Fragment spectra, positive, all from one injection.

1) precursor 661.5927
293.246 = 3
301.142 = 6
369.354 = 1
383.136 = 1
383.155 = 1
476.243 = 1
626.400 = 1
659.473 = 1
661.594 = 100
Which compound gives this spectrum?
Ion formula probably C44H78NaO2+. This ion alone may not settle the call. Retention time: 668 s.

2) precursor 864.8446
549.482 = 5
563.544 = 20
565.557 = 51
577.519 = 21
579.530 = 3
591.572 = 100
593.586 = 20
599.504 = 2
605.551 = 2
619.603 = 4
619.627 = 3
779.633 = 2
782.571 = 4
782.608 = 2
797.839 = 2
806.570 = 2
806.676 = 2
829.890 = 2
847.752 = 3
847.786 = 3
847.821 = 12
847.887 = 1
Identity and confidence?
Ion formula probably C55H110NO5+. Retention time: 671 s.
Annotated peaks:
  619.603 C41H79O3+
  593.586 C39H77O3+
  591.572 C39H75O3+
  565.557 C37H73O3+

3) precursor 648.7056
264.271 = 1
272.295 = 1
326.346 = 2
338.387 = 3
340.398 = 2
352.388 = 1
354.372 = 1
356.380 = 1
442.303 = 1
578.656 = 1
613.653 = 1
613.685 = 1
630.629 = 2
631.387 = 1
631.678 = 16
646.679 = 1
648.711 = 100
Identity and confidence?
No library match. Formula candidates: C44H90NO+ (score 0.66, explains 38%). Under C44H90NO+: main product ions: 631.678 C44H87O+, 578.656 C40H84N+, 354.372 C23H48NO+. Losses from the precursor: NH3 to 631.678. Retention time: 675 s.

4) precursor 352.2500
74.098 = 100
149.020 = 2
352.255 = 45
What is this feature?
Composition C20H34NO4+; not identified further. A better scan would help confirm this. Confidence 0.92. Retention time: 680 s.
Annotated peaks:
  74.098 C4H12N+

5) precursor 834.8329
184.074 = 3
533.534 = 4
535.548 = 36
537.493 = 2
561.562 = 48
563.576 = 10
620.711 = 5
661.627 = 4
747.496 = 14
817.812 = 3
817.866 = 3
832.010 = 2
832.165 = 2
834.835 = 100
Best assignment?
Ion formula probably C54H108NO4+. Confidence 0.63. Retention time: 682 s.
Annotated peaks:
  834.835 C54H108NO4+ (precursor)
  620.711 C43H90N+
  563.576 C38H75O2+
  561.562 C38H73O2+
  535.548 C36H71O2+

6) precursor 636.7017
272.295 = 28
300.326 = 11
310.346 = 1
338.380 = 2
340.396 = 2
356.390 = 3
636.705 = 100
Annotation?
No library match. Formula candidates: C43H90NO+ (score 0.72, explains 100%). Under C43H90NO+: peaks explained: 356.390 C23H50NO+, 340.396 C23H50N+, 338.380 C23H48N+, 300.326 C19H42NO+, 272.295 C17H38NO+. Retention time: 686 s.

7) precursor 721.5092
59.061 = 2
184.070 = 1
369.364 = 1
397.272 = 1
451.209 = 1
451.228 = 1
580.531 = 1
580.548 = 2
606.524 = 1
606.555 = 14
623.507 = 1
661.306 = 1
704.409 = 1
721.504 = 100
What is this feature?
Ion formula probably C44H70N2O4P+. This ion alone may not settle the call. Retention time: 694 s.

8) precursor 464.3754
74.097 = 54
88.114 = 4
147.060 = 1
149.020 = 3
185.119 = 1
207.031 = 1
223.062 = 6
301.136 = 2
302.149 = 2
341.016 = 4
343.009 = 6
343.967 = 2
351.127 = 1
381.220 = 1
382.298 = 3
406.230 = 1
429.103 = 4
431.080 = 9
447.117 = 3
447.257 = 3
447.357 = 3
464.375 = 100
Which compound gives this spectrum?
Ion formula probably C28H50NO4+. A better scan would help confirm this. Confidence 0.83. Retention time: 696 s.
Annotated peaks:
  464.375 C28H50NO4+ (precursor)
  382.298 C22H40NO4+ (loss of C6H10)
  74.097 C4H12N+

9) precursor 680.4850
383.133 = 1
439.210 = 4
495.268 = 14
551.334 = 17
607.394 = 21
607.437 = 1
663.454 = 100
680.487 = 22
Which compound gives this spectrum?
[M+NH4]+ of C42H63O4P; probably Tris(2,4-di-tert-butylphenyl)phosphate, CC(C)(C)c1ccc(OP(=O)(Oc2ccc(C(C)(C)C)cc2C(C)(C)C)Oc2ccc(C(C)(C)C)cc2C(C)(C)C)c(C(C)(C)C)c1 or a near isomer. Class: Organic phosphoric acids and derivatives. Confidence 0.78. Retention time: 697 s.
Possible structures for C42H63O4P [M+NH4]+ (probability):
  0.36 Tris(2,4-di-tert-butylphenyl)phosphate, CC(C)(C)c1ccc(OP(=O)(Oc2ccc(C(C)(C)C)cc2C(C)(C)C)Oc2ccc(C(C)(C)C)cc2C(C)(C)C)c(C(C)(C)C)c1
  0.04 tris(3,5-ditert-butylphenyl) phosphate, CC(C)(C)c1cc(OP(=O)(Oc2cc(C(C)(C)C)cc(C(C)(C)C)c2)Oc2cc(C(C)(C)C)cc(C(C)(C)C)c2)cc(C(C)(C)C)c1
  0.60 not listed
Annotated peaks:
  680.487 C42H67NO4P+ (precursor)
  663.454 C42H64O4P+ (loss of NH3)
  607.394 C38H56O4P+ (loss of C4H11N)
  495.268 C30H40O4P+

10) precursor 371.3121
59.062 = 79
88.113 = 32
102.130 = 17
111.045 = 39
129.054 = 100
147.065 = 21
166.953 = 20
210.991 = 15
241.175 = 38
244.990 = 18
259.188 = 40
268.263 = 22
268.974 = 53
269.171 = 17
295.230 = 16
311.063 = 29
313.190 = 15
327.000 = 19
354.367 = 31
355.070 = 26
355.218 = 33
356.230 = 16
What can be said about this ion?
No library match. No confident formula. By mass alone: 111.045 C6H7O2+, 88.113 C5H14N+. Retention time: 701 s.

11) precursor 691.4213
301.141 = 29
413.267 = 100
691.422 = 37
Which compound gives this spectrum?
Composition C40H60NaO8+; not identified further. A better scan would help confirm this. Confidence 0.93. Retention time: 702 s.
Annotated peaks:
  691.422 C40H60NaO8+ (precursor)
  301.141 C16H22NaO4+

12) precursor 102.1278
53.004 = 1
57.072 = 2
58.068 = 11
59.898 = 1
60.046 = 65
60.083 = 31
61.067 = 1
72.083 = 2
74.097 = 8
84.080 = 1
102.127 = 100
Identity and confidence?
Likely formula C6H15N ([M+H]+, ion C6H16N+). Retention time: 703 s.

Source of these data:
Source: Mus musculus
Study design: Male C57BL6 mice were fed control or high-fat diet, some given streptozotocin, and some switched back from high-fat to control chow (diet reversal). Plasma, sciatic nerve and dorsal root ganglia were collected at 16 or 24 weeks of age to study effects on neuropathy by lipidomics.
Run details: time: 24 weeks of age; treatment: high-fat diet plus streptozotocin; strain: C57BL/6; material: dorsal root ganglia
Study: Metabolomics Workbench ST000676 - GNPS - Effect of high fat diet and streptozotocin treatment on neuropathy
